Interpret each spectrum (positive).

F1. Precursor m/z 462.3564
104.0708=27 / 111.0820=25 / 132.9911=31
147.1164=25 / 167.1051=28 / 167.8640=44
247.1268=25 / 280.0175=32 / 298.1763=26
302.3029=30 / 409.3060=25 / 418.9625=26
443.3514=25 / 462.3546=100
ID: By mass alone: 104.0708 C4H10NO2+. No confident formula. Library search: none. Observed at 5.8 min.

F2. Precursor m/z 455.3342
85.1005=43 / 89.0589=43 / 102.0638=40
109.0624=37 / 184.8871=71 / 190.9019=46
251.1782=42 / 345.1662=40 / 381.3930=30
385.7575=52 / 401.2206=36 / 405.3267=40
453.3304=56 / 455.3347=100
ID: By mass alone: 89.0589 C4H9O2+, 85.1005 C6H13+. No confident formula. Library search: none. Observed at 8.2 min.

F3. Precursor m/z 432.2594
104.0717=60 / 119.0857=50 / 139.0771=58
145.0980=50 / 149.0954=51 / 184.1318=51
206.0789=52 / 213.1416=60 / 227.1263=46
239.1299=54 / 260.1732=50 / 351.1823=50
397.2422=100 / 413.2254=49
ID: Composition C21H38NO8+; not identified further. This ion alone may not settle the call. Observed at 4.3 min.

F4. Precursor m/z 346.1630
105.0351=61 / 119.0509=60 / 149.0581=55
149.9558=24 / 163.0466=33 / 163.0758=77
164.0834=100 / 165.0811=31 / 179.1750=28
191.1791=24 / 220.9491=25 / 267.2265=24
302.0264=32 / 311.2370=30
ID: Ion formula probably C19H24NO5+. A better scan would help confirm this. Much of the strong signal is not assigned to this ion. Observed at 5.9 min.

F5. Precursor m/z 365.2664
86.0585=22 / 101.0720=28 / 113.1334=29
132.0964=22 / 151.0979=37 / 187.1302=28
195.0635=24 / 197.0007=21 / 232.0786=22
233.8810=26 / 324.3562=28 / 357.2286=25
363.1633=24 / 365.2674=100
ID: Ion formula probably C20H38NaO4+. This ion alone may not settle the call. Much of the strong signal is not assigned to this ion. Observed at 7.5 min.

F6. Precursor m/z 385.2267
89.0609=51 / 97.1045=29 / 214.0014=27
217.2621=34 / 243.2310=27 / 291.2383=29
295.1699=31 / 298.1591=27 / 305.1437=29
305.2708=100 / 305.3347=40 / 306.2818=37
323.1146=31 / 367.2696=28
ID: Composition C17H37O7S+; not identified further. A better scan would help confirm this. Much of the strong signal is not assigned to this ion. Observed at 5.9 min.

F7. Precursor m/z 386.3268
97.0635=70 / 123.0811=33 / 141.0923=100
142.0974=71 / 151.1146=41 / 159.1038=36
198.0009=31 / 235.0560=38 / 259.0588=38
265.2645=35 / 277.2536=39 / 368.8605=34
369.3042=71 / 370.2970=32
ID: Ion formula probably C22H44NO4+. Observed at 8.0 min.

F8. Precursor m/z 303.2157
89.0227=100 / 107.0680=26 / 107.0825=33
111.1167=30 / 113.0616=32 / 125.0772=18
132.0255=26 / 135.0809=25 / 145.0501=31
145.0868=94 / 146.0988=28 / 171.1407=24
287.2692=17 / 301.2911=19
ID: By mass alone: 111.1167 C8H15+, 89.0227 C3H5O3+. No confident formula. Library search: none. Observed at 6.9 min.

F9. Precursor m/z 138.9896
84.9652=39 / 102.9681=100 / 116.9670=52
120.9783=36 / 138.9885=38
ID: Likely inorganic or metal-containing ion. Confidence 0.80. Observed at 4.1 min.

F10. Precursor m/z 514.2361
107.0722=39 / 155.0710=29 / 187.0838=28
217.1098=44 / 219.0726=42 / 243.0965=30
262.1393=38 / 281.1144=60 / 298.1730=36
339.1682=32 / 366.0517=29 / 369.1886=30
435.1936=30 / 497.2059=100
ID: Mass differences fit NH3 to 497.2059. Formula candidates: C27H36N3O5S+ (78% of fragment height). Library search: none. Observed at 4.1 min.

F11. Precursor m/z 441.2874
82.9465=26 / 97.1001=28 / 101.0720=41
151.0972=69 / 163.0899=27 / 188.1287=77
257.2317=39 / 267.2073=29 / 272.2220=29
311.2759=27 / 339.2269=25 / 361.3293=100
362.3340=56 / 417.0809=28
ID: Mass differences fit SO3 to 361.3293. By mass alone: 101.0720 C4H9N2O+, 97.1001 C7H13+. No confident formula. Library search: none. Observed at 7.5 min.

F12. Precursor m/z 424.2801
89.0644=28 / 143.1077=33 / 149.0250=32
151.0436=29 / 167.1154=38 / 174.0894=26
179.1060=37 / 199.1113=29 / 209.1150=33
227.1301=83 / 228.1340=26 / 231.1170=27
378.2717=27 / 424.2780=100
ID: Mass differences fit CH2O2 to 378.2717. By mass alone: 143.1077 C8H15O2+. No confident formula. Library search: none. Observed at 3.9 min.

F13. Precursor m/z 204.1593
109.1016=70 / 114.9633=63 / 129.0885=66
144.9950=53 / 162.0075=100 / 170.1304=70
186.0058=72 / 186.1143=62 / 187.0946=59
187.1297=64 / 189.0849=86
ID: Ion formula probably C10H22NO3+. Much of the strong signal is not assigned to this ion. Observed at 3.7 min.

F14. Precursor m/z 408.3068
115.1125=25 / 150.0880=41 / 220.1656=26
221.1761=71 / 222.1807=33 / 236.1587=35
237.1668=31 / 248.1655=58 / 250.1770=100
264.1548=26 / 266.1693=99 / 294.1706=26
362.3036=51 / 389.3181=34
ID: By mass alone: 115.1125 C7H15O+. No confident formula. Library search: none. Observed at 7.9 min.

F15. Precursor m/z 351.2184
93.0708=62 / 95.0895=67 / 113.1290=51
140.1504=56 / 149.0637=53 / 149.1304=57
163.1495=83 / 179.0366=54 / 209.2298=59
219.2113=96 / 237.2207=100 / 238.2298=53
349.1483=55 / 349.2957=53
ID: Ion formula probably C20H31O5+. A better scan would help confirm this. Much of the strong signal is not assigned to this ion. Observed at 6.5 min.

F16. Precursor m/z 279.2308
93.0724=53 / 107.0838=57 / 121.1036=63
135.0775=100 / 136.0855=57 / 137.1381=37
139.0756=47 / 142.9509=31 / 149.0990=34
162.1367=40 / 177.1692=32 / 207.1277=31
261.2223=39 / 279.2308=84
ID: Ion formula probably C18H31O2+. Much of the strong signal is not assigned to this ion. Observed at 7.5 min.

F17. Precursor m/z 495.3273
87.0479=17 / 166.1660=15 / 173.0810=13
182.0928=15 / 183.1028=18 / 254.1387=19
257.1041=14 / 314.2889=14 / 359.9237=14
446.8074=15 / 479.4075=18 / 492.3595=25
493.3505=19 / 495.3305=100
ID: No confident formula. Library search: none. Observed at 8.0 min.

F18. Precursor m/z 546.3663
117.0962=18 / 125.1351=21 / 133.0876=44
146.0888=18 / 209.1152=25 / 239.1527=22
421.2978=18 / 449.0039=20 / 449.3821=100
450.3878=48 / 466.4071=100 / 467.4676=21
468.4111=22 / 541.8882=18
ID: Ion formula probably C25H56NO9S+. A better scan would help confirm this. Observed at 7.6 min.

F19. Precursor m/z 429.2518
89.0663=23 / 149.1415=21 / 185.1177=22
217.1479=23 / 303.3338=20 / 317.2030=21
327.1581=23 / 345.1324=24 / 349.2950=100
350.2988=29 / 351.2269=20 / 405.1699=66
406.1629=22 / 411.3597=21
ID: Composition C19H41O8S+; not identified further. A better scan would help confirm this. Much of the strong signal is not assigned to this ion. Observed at 5.9 min.

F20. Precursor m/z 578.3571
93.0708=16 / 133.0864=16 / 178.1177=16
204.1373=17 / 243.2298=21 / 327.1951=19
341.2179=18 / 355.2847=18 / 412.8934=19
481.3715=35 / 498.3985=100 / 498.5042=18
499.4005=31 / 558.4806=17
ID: Ion formula probably C25H56NO11S+. A better scan would help confirm this. Observed at 6.1 min.

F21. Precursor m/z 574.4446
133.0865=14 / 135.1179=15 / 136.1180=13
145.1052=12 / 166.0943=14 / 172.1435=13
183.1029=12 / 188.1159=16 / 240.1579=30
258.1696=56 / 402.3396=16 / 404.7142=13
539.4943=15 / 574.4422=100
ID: By mass alone: 135.1179 C10H15+. No confident formula. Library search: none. Observed at 8.3 min.

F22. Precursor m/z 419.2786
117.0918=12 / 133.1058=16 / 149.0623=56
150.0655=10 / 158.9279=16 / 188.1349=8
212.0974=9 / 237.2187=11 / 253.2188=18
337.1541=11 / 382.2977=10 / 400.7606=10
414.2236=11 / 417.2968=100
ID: Ion formula probably C25H39O5+. This ion alone may not settle the call. Much of the strong signal is not assigned to this ion. Observed at 8.2 min.

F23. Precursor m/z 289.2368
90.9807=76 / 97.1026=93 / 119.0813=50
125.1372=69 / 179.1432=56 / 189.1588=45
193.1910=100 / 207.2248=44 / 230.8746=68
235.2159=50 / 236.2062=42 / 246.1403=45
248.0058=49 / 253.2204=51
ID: By mass alone: 97.1026 C7H13+. No confident formula. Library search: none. Observed at 5.2 min.

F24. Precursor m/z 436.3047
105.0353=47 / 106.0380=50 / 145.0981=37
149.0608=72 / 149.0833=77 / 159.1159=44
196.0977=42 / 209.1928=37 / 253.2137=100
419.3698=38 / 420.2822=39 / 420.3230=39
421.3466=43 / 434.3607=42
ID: Ion formula probably C25H42NO5+. A better scan would help confirm this. Much of the strong signal is not assigned to this ion. Observed at 8.2 min.

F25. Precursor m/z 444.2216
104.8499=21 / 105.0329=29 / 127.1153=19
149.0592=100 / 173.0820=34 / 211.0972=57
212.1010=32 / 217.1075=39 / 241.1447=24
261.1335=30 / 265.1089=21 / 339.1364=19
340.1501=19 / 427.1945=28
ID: Mass differences fit NH3 to 427.1945, C8H13NO5 to 241.1447. No confident formula. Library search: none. Observed at 4.5 min.

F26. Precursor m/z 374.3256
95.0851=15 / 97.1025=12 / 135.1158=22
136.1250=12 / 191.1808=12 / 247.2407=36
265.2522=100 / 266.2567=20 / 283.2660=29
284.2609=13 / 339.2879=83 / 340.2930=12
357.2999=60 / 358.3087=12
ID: Likely the lipid MG 18:1 (C21H40O4, [M+NH4]+). Confidence 0.88. Observed at 7.6 min.
Fragment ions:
95.0851 C7H11+
97.1025 C7H13+
135.1158 C10H15+
191.1808 C14H23+ (C7H21NO4 lost)
247.2407 C18H31+ (C3H13NO4 lost)
265.2522 C18H33O+ (C3H11NO3 lost)
339.2879 C21H39O3+ (H2O + NH3 lost)
357.2999 C21H41O4+ (NH3 lost)

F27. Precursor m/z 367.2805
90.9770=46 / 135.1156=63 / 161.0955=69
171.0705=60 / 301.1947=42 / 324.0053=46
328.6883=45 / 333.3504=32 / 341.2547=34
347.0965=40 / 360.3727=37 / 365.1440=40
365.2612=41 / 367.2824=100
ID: Ion formula probably C20H40NaO4+. This ion alone may not settle the call. Much of the strong signal is not assigned to this ion. Observed at 7.8 min.

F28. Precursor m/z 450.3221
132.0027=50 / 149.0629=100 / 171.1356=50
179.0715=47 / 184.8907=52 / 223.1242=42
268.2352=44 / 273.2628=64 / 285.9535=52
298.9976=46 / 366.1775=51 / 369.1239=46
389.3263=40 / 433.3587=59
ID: Ion formula probably C26H44NO5+. A better scan would help confirm this. Much of the strong signal is not assigned to this ion. Observed at 8.4 min.

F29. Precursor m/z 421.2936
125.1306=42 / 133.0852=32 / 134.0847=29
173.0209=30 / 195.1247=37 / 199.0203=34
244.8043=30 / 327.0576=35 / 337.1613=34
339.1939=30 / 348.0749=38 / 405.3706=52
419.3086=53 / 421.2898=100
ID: Composition C23H42NaO5+; not identified further. This ion alone may not settle the call. Much of the strong signal is not assigned to this ion. Observed at 8.0 min.

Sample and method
Sample origin: Homo sapiens
Mass spectrometer: maXis
Study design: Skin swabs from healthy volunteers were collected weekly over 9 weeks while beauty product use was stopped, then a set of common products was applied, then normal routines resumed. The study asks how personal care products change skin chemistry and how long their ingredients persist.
Method: C18 positive ESI, maXis Q-TOF
Clinical group: healthy
Time: week 6.5
Treatment: common beauty products applied
Material: skin swab, Face
Study: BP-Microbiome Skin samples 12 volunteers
